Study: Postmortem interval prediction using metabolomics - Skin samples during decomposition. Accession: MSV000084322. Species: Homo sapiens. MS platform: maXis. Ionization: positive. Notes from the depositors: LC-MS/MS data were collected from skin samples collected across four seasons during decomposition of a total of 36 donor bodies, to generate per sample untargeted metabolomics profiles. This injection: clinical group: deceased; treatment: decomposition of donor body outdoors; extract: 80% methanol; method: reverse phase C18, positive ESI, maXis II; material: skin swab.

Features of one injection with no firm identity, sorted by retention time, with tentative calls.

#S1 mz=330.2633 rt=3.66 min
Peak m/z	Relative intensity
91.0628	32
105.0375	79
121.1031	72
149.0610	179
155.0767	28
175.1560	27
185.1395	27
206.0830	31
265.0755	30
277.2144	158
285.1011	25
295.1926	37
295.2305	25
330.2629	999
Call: Best ion formula, uncertain: C18H36NO4+.

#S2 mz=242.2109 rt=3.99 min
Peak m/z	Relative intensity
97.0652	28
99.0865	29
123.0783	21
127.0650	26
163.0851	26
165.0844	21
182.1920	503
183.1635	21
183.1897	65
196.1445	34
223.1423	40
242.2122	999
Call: Best ion formula, uncertain: C14H28NO2+.
Assigned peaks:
97.0652 C6H9O+
182.1920 C12H24N+
242.2122 precursor

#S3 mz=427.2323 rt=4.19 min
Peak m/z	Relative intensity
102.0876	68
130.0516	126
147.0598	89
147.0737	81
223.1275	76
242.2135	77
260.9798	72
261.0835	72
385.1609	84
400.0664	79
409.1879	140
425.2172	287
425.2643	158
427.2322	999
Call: Best ion formula, uncertain: C20H36NaO8+. Another ion of the same compound would help confirm this.

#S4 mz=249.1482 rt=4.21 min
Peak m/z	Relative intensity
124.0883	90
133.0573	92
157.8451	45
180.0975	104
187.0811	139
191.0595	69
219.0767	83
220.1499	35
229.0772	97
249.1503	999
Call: Best ion formula, uncertain: C15H21O3+. This scan alone may not settle the call.

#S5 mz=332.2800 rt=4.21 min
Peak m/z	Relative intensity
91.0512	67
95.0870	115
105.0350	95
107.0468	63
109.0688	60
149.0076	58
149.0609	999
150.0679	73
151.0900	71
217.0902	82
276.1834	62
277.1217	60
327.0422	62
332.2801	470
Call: Best ion formula, uncertain: C18H38NO4+. Another ion of the same compound would help confirm this.

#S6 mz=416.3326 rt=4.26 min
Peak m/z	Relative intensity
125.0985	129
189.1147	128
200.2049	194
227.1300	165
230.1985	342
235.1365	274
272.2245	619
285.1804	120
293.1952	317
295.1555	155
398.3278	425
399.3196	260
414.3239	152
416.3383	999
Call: Best ion formula, uncertain: C23H46NO5+. This scan alone may not settle the call.

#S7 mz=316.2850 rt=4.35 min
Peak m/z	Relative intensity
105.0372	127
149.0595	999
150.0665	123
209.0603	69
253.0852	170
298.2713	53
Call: Best ion formula, uncertain: C18H38NO3+. This scan alone may not settle the call.

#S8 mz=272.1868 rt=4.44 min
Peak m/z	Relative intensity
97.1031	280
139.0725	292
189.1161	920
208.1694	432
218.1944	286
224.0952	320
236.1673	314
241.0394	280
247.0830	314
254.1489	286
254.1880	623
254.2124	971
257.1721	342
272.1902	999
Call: Best ion formula, uncertain: C14H26NO4+. This scan alone may not settle the call.

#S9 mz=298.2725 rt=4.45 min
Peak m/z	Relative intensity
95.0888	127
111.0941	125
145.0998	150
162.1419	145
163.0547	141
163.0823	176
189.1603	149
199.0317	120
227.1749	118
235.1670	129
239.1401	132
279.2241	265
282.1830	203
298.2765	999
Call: Best ion formula, uncertain: C18H36NO2+. Some main peaks are unassigned, so the spectrum may be mixed.

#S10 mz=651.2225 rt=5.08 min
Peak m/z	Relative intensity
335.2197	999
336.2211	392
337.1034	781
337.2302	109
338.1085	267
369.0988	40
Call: The ion is C36H36NaO10+.

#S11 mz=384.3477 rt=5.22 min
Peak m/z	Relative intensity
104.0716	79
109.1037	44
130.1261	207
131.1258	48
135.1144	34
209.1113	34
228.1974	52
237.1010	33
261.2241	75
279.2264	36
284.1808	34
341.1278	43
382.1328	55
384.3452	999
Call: Best ion formula, uncertain: C23H46NO3+. This scan alone may not settle the call.

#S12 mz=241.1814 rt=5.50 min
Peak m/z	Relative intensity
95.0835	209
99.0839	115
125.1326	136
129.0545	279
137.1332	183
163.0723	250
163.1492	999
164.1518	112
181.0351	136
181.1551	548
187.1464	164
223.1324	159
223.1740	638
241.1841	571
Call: Fragments with one fitting formula: 163.1492 C12H19+, 137.1332 C10H17+, 125.1326 C9H17+. Formula: undetermined. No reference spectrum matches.

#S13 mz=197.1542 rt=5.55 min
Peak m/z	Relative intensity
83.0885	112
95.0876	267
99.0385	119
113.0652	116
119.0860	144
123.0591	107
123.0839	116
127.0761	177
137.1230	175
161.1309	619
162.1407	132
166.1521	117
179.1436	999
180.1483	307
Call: C12H21O2+; most likely C12H20O2 as [M+H]+. No structure assigned. Likely class: Lactones.
Possible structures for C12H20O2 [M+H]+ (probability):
6-Dodecen-4-olide, CCCCCC=CCC1CCC(=O)O1, p=0.31
CC1OC2CCCCC(=O)C2(C)C1C, p=0.15
8-methyl-5-propan-2-yl-1-oxaspiro[3.5]nonan-2-one, CC1CCC(C(C)C)C2(CC(=O)O2)C1, p=0.12
none of these, p=0.42
Assigned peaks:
119.0860 C9H11+
127.0761 C7H11O2+
161.1309 C12H17+
179.1436 C12H19O+

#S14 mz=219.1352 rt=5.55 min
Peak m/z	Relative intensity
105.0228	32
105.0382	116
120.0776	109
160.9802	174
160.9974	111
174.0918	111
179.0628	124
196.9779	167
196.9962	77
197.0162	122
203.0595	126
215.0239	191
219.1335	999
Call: The ion is C12H20NaO2+. Another ion of the same compound would help confirm this. Some main peaks are unassigned, so the spectrum may be mixed.

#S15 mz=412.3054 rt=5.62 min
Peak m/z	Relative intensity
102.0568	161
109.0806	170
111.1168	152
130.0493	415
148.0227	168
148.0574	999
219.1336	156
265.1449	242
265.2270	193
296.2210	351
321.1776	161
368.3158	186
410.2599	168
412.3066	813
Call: Best ion formula, uncertain: C23H42NO5+. Some main peaks are unassigned, so the spectrum may be mixed.
